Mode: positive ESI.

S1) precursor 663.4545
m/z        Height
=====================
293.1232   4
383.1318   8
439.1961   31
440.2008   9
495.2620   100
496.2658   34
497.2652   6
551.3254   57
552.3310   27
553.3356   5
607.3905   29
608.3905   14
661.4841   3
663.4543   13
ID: Composition C42H64O4P+; not identified further. A better scan would help confirm this. RT = 11.0 min

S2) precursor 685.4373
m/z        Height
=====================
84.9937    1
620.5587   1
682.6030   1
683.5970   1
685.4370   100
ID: Composition C42H63NaO4P+; not identified further. Another ion of the same compound would help confirm this. RT = 11.1 min

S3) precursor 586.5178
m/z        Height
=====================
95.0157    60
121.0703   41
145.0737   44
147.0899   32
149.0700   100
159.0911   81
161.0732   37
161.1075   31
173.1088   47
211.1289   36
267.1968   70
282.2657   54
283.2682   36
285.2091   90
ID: By mass alone: 161.1075 C10H13N2+, 159.0911 C10H11N2+. Possible markers: 159.0911 (tryptophan immonium). Formula: undetermined. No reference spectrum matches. RT = 11.1 min

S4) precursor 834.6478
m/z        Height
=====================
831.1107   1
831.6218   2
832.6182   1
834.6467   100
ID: Tentative composition C47H89NNaO9+. Another ion of the same compound would help confirm this. RT = 11.2 min

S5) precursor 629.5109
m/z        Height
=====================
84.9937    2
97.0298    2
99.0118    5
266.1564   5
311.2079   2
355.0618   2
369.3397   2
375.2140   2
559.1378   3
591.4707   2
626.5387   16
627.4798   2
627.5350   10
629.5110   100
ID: Reads as inorganic or metal-containing ion. A better scan would help confirm this. (p = 0.78). RT = 11.8 min

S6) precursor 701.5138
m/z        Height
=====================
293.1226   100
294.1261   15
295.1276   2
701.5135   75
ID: Ranked ion formulas (unconfirmed): C39H74O8P+, score 0.56. If right, neutral C39H73O8P, [M+H]+. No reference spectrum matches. RT = 12.1 min

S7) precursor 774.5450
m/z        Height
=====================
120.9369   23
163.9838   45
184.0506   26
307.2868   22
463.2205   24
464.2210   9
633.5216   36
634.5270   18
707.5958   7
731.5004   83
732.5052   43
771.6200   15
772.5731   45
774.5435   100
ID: A weak lead: PE O-38:5, C43H78NO7P, [M+Na]+. Another ion of the same compound would help confirm this. (p = 0.54). RT = 12.1 min.
Assigned peaks: 774.5435 C43H78NNaO7P+ (precursor); 732.5052 C41H74NaO7P+•; 731.5004 C41H73NaO7P+ (C2H5N lost); 633.5216 C41H70NaO3+ (C2H8NO4P lost); 463.2205 C23H37NaO6P+

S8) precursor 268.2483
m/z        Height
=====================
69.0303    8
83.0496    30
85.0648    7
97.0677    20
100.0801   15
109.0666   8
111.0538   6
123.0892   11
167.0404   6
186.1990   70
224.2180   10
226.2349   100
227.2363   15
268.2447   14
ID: Formula: undetermined. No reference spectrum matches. RT = 12.1 min

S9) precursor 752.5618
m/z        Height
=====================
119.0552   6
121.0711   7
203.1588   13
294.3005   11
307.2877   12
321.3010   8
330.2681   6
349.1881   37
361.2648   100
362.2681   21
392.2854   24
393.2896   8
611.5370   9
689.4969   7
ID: A weak lead: PE O-38:5, C43H78NO7P, [M+H]+. A better scan would help confirm this. (p = 0.69). RT = 12.2 min

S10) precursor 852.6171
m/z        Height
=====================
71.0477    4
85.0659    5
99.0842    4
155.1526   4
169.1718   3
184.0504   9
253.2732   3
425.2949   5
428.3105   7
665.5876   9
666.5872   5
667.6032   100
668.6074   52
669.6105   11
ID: Tentative composition C48H87NO9P+. (p = 0.52). RT = 12.2 min.
Assigned peaks: 667.6032 C45H79O3+ (C3H8NO6P lost); 665.5876 C45H77O3+ (C3H10NO6P lost)

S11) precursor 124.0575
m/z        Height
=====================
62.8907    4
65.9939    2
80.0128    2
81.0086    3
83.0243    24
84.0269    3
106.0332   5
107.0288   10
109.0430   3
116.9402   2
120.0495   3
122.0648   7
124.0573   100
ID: Formula: undetermined. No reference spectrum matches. RT = 12.2 min

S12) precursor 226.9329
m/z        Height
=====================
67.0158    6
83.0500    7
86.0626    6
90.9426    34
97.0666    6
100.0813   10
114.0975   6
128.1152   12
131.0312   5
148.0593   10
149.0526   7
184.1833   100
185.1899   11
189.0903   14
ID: Reads as inorganic or metal-containing ion. A better scan would help confirm this. (p = 0.69). RT = 12.2 min

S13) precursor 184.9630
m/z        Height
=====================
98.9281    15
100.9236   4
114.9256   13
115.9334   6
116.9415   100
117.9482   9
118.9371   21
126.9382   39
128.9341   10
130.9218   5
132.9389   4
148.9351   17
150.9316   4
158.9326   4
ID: Reads as inorganic or metal-containing ion. (p = 0.80). RT = 12.3 min

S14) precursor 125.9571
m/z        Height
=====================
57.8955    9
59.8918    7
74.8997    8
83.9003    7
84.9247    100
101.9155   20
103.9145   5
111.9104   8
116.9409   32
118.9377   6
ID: Reads as inorganic or metal-containing ion. (p = 0.80). RT = 12.3 min

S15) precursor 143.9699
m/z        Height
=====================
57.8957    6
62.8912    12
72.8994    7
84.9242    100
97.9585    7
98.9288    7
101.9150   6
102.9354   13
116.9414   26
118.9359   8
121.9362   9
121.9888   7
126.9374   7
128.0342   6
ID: Reads as inorganic or metal-containing ion. (p = 0.80). RT = 12.3 min

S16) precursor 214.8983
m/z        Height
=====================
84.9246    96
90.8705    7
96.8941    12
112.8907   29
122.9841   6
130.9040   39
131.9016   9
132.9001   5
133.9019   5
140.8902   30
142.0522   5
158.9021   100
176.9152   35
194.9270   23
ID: Reads as inorganic or metal-containing ion. (p = 0.80). RT = 12.4 min

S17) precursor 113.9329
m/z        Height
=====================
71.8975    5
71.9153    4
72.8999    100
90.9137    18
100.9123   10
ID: Reads as inorganic or metal-containing ion. (p = 0.80). RT = 12.5 min

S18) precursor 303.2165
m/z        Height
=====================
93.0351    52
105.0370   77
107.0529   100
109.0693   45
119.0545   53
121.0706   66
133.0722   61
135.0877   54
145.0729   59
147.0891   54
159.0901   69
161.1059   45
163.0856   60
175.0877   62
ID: Formula: undetermined. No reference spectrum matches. RT = 12.5 min

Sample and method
Organism: Sarcophyton glaucum
MS platform: maXis
Extract: dichloromethane-methanol (1:1)
Strain: S. glaucum clade F
Method: C18 reverse phase, ESI positive, maXis
Latitude and longitude as deposited: 7.21 N, 134.38 E
Material: soft coral crude extract
Setting: Neco Channel
Study: Sarcophyton coral samples from Palau
